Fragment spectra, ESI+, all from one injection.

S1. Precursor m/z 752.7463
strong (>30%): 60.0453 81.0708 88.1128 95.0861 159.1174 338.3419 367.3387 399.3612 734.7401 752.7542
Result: Mass differences fit H2O to 734.7401. By mass alone: 88.1128 C5H14N+, 81.0708 C6H9+, 60.0453 C2H6NO+. Elutes at 16.0 min.

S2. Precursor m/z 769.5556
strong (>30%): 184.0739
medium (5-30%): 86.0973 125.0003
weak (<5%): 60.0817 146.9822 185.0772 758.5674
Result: Tentative composition C42H78N2O8P+. This scan alone may not settle the call. Elutes at 12.5 min.

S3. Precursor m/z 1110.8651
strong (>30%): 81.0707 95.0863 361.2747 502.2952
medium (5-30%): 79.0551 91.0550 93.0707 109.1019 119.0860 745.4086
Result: By mass alone: 95.0863 C7H11+, 93.0707 C7H9+, 81.0707 C6H9+. Elutes at 15.5 min.

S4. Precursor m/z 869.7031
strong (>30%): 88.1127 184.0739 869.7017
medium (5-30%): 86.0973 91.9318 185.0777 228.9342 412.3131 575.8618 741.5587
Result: By mass alone: 88.1127 C5H14N+, 86.0973 C5H12N+. Elutes at 16.5 min.

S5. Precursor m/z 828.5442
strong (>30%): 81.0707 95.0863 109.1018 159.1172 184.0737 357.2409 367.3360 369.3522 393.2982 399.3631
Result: By mass alone: 109.1018 C8H13+, 95.0863 C7H11+, 81.0707 C6H9+. Elutes at 15.8 min.

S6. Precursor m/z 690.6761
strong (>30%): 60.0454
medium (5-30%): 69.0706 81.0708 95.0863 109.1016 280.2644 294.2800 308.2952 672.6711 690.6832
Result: Probably Cer 45:2;O2, C45H87NO3, as [M+H]+. Elutes at 15.0 min.

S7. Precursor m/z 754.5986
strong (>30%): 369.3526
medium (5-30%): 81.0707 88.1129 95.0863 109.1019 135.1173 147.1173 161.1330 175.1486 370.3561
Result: Candidate ion formulas, none certain: C47H80NO6+ 0.47. By mass alone: 109.1019 C8H13+, 95.0863 C7H11+, 88.1129 C5H14N+. Elutes at 15.7 min.

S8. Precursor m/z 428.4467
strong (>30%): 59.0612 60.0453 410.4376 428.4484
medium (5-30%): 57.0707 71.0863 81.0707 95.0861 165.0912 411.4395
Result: Tentative composition C27H58NO2+. Elutes at 11.4 min.

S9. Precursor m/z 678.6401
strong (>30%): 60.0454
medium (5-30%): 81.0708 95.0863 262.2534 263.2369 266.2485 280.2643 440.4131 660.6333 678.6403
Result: A weak lead: Cer 43:2;O3, C43H83NO4, [M+H]+. Elutes at 14.3 min.

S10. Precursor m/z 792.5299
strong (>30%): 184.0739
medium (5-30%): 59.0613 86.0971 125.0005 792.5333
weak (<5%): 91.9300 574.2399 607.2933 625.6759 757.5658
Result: By mass alone: 86.0971 C5H12N+, 59.0613 C2H7N2+. Elutes at 9.0 min.

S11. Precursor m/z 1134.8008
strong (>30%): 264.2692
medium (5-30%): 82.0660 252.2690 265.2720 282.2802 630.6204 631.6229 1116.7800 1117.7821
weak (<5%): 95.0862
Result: Ion C60H112NO18+, likely [M+H]+ of C60H111NO18; structure open. Elutes at 13.6 min.
Candidates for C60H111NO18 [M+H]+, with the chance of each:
- CCCCCCCCC=CCCCCCCCCCCCCCC(=O)NC(COC1OC(CO)C(OC2OC(CO)C(OC3OC(CO)C(O)C(O)C3O)C(O)C2O)C(O)C1O)C(O)C=CCCCCCCCCCCCCC 0.30
- iGb3Cer d18:1/24:1, CCCCCCCCC=CCCCCCCCCCCCCCC(=O)NC(COC1OC(CO)C(OC2OC(CO)C(O)C(OC3OC(CO)C(O)C(O)C3O)C2O)C(O)C1O)C(O)C=CCCCCCCCCCCCCC 0.12
- none of these 0.58

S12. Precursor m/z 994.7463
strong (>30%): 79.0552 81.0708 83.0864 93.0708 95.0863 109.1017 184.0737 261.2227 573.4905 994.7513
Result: By mass alone: 95.0863 C7H11+, 93.0708 C7H9+, 81.0708 C6H9+. Elutes at 14.4 min.

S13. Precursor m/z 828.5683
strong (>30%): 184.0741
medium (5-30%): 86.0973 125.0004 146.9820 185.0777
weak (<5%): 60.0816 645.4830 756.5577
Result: Tentative composition C43H84NNaO10P+. Another ion of the same compound would help confirm this. Elutes at 11.5 min.

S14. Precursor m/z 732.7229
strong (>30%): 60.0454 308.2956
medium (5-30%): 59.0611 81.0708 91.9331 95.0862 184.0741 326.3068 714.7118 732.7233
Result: A weak lead: Cer 48:2;O2, C48H93NO3, [M+H]+. Elutes at 15.6 min.

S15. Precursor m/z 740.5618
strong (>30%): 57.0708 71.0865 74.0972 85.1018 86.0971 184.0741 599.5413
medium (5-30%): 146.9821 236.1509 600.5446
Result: Tentative composition C42H79NO7P+. This scan alone may not settle the call. Elutes at 13.2 min.

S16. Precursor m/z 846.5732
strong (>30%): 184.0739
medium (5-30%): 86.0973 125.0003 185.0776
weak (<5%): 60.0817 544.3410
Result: A weak lead: PC 40:8;O, C48H80NO9P, [M+H]+. This scan alone may not settle the call. Elutes at 12.8 min.

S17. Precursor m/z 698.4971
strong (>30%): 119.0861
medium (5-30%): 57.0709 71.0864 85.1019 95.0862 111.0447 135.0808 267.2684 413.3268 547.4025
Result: Tentatively CCCCCCCCCCCCCCCCCC(=O)OCC(O)C1OC(c2ccc(C)c(C)c2)OC2COC(c3ccc(C)c(C)c3)OC21 or a related isomer (C42H64O7, [M+NH4]+). Elutes at 10.3 min.
Candidates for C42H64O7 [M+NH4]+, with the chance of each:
- CCCCCCCCCCCCCCCCCC(=O)OCC(O)C1OC(c2ccc(C)c(C)c2)OC2COC(c3ccc(C)c(C)c3)OC21 0.55
- none of these 0.45

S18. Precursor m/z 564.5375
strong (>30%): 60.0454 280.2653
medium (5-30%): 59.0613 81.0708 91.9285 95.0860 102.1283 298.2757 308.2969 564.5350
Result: Candidate ion formulas, none certain: C36H70NO3+ 0.88. If right, neutral C36H69NO3, [M+H]+. By mass alone: 95.0860 C7H11+, 60.0454 C2H6NO+. Elutes at 12.6 min.

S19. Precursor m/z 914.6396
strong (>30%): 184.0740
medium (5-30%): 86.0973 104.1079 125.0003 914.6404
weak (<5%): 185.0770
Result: By mass alone: 104.1079 C5H14NO+, 86.0973 C5H12N+. Elutes at 13.6 min.

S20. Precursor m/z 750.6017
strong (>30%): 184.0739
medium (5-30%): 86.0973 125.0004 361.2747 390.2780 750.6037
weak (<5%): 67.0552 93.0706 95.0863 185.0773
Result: Candidate ion formulas, none certain: C41H85NO8P+ 0.56. If right, neutral C41H84NO8P, [M+H]+. By mass alone: 86.0973 C5H12N+. Elutes at 12.9 min.

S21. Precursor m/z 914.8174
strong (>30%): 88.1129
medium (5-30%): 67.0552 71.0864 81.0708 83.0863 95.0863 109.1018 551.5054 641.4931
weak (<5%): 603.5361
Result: Tentative composition C58H108NO6+. Elutes at 15.9 min.

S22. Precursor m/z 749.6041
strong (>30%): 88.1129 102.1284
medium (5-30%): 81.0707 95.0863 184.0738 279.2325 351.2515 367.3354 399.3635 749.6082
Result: By mass alone: 102.1284 C6H16N+, 95.0863 C7H11+, 88.1129 C5H14N+. Elutes at 14.6 min.

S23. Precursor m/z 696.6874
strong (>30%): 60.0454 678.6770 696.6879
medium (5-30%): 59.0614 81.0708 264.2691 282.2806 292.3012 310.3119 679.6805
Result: Ion C44H90NO4+, likely [M+H]+ of C44H89NO4; structure open. Elutes at 15.2 min.

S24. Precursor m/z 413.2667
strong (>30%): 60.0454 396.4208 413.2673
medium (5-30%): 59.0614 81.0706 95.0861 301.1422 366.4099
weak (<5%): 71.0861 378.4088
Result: Composition C24H38NaO4+; not identified further. This scan alone may not settle the call. Much of the strong signal is not assigned to this ion. Elutes at 10.4 min.

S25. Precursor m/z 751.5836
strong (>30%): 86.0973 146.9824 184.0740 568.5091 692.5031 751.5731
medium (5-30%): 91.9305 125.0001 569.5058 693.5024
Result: By mass alone: 86.0973 C5H12N+. Elutes at 12.3 min.

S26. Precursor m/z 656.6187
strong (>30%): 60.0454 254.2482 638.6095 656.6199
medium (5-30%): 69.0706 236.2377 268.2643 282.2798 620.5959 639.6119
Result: A weak lead: Cer 40:0;O4, C40H81NO5, [M+H]+. Elutes at 14.1 min.

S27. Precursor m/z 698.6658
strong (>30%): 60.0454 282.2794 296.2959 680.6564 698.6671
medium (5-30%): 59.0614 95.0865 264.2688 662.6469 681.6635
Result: Ion C43H88NO5+, likely [M+H]+ of C43H87NO5; structure open. Elutes at 14.8 min.

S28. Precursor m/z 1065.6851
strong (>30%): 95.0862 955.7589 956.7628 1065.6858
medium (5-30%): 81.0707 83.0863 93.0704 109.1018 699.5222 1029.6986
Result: By mass alone: 109.1018 C8H13+, 95.0862 C7H11+, 81.0707 C6H9+. Elutes at 14.2 min.

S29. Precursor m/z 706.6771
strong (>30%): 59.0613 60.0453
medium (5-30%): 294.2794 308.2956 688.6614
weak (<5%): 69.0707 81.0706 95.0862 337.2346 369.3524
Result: By mass alone: 60.0453 C2H6NO+, 59.0613 C2H7N2+. Elutes at 14.7 min.

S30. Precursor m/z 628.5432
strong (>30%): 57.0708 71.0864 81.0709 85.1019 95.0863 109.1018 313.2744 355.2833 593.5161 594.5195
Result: By mass alone: 95.0863 C7H11+, 71.0864 C5H11+, 57.0708 C4H9+. Elutes at 12.5 min.

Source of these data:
Species: Homo sapiens
Acquired on: Q-Exactive
Preparation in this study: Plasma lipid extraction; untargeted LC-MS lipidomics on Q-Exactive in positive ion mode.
Run details: material: plasma; method: positive mode LC-MS, Q-Exactive; clinical group: normal control
Title: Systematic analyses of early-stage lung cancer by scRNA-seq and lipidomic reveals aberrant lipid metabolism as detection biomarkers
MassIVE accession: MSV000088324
